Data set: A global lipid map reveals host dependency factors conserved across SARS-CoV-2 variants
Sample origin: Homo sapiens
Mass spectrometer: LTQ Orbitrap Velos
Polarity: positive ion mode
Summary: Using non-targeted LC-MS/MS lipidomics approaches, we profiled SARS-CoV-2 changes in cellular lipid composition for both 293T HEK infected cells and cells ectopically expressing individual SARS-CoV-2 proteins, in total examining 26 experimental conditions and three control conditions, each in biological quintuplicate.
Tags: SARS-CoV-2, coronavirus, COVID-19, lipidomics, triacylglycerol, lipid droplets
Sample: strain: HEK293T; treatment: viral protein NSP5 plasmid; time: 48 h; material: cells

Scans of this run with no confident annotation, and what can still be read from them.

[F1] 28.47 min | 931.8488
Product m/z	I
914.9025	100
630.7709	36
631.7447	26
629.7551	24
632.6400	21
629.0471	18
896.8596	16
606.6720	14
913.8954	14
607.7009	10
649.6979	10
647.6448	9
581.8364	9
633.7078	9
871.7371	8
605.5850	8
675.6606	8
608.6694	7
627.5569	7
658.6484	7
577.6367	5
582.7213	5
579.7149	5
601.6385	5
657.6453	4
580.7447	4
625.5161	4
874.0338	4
Tentative composition C58H111N2O6+. This ion alone may not settle the call.

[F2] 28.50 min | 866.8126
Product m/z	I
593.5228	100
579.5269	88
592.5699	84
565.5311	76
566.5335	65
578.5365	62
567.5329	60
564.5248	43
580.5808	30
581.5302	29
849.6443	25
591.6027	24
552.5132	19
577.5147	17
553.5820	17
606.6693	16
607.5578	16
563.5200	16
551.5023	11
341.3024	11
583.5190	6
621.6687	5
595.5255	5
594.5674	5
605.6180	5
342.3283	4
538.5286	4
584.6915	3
Composition C54H106NO6+; not identified further. The selected precursor is its M+2 isotope peak.

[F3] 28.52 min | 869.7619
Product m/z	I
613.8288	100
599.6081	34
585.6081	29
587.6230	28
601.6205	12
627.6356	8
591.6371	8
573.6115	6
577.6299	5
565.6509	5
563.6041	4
Composition C54H102NaO6+; not identified further. A better scan would help confirm this.

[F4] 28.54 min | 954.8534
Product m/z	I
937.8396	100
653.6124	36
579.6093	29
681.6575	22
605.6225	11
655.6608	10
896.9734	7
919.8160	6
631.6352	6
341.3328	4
Composition C61H112NO6+; not identified further.

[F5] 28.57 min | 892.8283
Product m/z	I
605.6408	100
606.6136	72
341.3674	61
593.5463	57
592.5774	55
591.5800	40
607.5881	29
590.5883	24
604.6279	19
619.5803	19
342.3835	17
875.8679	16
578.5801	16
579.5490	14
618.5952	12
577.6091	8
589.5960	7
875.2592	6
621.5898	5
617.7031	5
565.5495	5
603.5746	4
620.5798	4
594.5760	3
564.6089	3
Tentative composition C56H108NO6+. The selected precursor is its M+2 isotope peak.

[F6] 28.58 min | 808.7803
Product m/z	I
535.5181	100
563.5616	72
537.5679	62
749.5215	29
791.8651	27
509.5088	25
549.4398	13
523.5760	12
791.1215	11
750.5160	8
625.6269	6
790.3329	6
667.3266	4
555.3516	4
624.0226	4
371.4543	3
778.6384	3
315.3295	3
Tentative composition C51H102NO5+. A better scan would help confirm this.

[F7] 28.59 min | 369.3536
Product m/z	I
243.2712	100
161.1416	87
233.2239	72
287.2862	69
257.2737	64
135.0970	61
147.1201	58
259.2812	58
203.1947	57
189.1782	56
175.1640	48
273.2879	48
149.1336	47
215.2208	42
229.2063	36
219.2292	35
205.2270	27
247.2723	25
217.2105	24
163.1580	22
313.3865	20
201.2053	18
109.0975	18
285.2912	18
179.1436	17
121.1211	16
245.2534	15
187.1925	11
Tentative composition C27H45+. A better scan would help confirm this. Some main peaks are unassigned, so the spectrum may be mixed.

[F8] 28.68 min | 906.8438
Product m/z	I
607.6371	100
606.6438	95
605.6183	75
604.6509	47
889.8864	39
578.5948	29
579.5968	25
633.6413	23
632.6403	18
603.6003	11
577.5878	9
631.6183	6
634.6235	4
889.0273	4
Tentative composition C57H110NO6+. The selected precursor is its M+2 isotope peak.

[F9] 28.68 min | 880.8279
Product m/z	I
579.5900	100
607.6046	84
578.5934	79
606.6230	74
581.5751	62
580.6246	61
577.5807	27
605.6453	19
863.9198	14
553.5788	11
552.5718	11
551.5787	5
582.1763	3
Tentative composition C55H108NO6+. The selected precursor is its M+2 isotope peak.

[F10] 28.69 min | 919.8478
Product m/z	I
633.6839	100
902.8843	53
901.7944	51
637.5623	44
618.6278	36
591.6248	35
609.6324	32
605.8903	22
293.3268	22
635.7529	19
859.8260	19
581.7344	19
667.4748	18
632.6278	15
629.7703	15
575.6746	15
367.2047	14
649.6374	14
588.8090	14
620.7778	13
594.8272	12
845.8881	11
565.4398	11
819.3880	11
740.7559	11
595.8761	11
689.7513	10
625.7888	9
Tentative composition C57H111N2O6+. This ion alone may not settle the call.

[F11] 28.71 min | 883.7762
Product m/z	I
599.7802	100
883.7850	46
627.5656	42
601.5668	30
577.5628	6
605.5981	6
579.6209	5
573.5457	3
Composition C55H104NaO6+; not identified further. A better scan would help confirm this. Some main peaks are unassigned, so the spectrum may be mixed.

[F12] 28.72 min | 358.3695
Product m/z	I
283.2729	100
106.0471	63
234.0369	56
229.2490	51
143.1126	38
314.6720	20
Tentative composition C22H48NO2+.

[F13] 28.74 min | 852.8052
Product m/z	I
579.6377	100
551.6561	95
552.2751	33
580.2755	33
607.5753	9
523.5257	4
Composition C53H106NO6+; not identified further.

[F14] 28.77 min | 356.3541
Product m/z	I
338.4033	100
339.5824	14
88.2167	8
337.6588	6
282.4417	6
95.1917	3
Composition C22H46NO2+; not identified further. A better scan would help confirm this. Some main peaks are unassigned, so the spectrum may be mixed.

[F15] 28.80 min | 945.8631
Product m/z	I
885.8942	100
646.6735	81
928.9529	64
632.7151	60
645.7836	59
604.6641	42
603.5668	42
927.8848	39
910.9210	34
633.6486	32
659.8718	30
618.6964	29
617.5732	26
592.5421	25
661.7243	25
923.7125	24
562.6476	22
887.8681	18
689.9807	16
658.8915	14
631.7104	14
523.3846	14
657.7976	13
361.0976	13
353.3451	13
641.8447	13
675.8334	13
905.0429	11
Tentative composition C59H113N2O6+. This ion alone may not settle the call.

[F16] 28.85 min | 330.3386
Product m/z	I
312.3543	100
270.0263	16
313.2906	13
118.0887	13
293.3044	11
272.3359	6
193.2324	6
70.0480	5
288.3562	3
Tentative composition C20H44NO2+. Some main peaks are unassigned, so the spectrum may be mixed.

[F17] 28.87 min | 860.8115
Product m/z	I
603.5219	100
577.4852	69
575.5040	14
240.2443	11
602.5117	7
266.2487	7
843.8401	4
Tentative composition C55H106NO5+. A better scan would help confirm this.

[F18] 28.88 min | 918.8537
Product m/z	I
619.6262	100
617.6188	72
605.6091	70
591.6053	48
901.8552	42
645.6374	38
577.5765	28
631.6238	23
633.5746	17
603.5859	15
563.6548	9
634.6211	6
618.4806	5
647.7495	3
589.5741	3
Tentative composition C58H112NO6+.

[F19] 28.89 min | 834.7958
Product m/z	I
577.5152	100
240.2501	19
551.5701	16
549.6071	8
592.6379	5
Tentative composition C53H104NO5+. A better scan would help confirm this.
